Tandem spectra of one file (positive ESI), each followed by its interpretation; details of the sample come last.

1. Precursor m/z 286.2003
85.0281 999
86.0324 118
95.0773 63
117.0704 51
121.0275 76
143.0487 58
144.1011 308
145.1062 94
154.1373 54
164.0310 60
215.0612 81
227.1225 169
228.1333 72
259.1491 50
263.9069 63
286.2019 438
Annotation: Ion formula probably C15H28NO4+. The call may need more than this one scan. (p = 0.68). Observed at 2.6 min.
Annotated peaks: 286.2019: C15H28NO4+ (precursor); 144.1011: C7H14NO2+ (loss of C8H14O2); 143.0487: C10H7O+ (loss of C5H21NO3); 121.0275: C7H5O2+ (loss of C8H23NO2); 117.0704: C9H9+ (loss of C6H19NO4); 85.0281: C4H5O2+

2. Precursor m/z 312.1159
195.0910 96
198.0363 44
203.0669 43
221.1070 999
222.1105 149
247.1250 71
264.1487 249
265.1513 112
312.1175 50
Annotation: Likely 6-piperazin-1-ylbenzo[b][1,4]benzothiazepine 11-oxide, O=S1c2ccccc2N=C(N2CCNCC2)c2ccccc21 (C17H17N3OS, [M+H]+). Likely class: Benzothiazepines. This scan alone may not settle the call. (p = 0.72). Observed at 1.9 min.
Structure candidates for C17H17N3OS [M+H]+, most likely first: 6-piperazin-1-ylbenzo[b][1,4]benzothiazepine 11-oxide, O=S1c2ccccc2N=C(N2CCNCC2)c2ccccc21 0.72; none of these 0.28
Annotated peaks: 312.1175: C17H18N3OS+ (precursor); 264.1487: C17H18N3+ (loss of OS); 221.1070: C15H13N2+ (loss of C2H5NOS); 198.0363: C12H8NS+ (loss of C5H10N2O); 195.0910: C13H11N2+ (loss of C4H7NOS)

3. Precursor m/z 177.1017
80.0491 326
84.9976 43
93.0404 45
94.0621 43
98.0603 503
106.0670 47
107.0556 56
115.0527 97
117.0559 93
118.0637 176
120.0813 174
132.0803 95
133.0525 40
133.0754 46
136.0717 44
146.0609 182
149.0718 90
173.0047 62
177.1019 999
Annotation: Ion formula probably C10H13N2O+. The call may need more than this one scan. (p = 0.71). Observed at 0.7 min.
Structure candidates for C10H12N2O [M+H]+, most likely first: cotinine, CN1C(=O)CCC1c1cccnc1 0.54; none of these 0.46
Annotated peaks: 177.1019: C10H13N2O+ (precursor); 133.0754: C8H9N2+ (loss of C2H4O); 132.0803: C9H10N+ (loss of CH3NO); 120.0813: C8H10N+ (loss of C2H3NO); 98.0603: C5H8NO+ (loss of C5H5N); 80.0491: C5H6N+ (loss of C5H7NO)

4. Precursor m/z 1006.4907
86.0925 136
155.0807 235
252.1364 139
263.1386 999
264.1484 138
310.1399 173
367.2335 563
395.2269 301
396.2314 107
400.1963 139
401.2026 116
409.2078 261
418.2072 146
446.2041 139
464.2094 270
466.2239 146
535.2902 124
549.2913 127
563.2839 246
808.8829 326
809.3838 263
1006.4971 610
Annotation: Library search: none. No formula scored well. Observed at 2.8 min.

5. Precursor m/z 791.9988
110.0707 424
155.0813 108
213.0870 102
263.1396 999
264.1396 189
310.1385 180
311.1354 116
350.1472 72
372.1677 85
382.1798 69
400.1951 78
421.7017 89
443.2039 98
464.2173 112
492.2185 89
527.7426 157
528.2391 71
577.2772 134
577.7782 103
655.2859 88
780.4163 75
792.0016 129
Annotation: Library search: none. No formula scored well. Low-mass fragments fit 155.0813 C7H11N2O2+, 110.0707 C5H8N3+. Commonly read as 110.0707 (histidine immonium), though other structures fit. Observed at 2.3 min.

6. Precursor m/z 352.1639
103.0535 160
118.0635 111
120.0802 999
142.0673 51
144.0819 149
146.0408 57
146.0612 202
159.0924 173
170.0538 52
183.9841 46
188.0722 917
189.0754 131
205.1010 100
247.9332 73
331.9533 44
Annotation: Composition C20H22N3O3+; not identified further. This scan alone may not settle the call. Observed at 1.9 min.

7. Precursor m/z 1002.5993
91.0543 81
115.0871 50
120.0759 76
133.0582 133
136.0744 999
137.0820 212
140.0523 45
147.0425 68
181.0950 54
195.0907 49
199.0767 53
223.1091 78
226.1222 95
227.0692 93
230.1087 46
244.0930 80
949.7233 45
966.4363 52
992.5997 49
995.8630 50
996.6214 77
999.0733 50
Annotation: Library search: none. No formula scored well. Low-mass fragments fit 137.0820 C6H9N4+, 91.0543 C7H7+. Observed at 2.0 min.

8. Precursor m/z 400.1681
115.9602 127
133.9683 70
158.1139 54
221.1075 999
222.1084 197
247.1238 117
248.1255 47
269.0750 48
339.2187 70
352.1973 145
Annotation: Likely Quetiapine Sulfoxide, [O-][S+]1c2ccccc2N=C(N2CCN(CCOCCO)CC2)c2ccccc21 (C21H25N3O3S, [M+H]+). This scan alone may not settle the call. (p = 0.79). Observed at 2.0 min.
Structure candidates for C21H25N3O3S [M+H]+, most likely first: Quetiapine Sulfoxide, [O-][S+]1c2ccccc2N=C(N2CCN(CCOCCO)CC2)c2ccccc21 0.79; [O-][N+]1(CCOCCO)CCN(C2=Nc3ccccc3Sc3ccccc32)CC1 0.03; none of these 0.18
Annotated peaks: 269.0750: C15H13N2OS+ (loss of C6H13NO2); 221.1075: C15H13N2+ (loss of C6H13NO3S)

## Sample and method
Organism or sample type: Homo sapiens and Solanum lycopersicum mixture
MS platform: maXis
Preparation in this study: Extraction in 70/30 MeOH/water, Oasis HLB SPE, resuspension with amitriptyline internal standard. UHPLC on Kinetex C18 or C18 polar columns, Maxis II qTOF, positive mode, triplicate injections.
Sample: extract: 70/30 methanol/water, SPE Oasis HLB; material: mixture of human serum (NIST SRM 1950), human fecal extracts and tomato seedling extract; serum percent: 75
Data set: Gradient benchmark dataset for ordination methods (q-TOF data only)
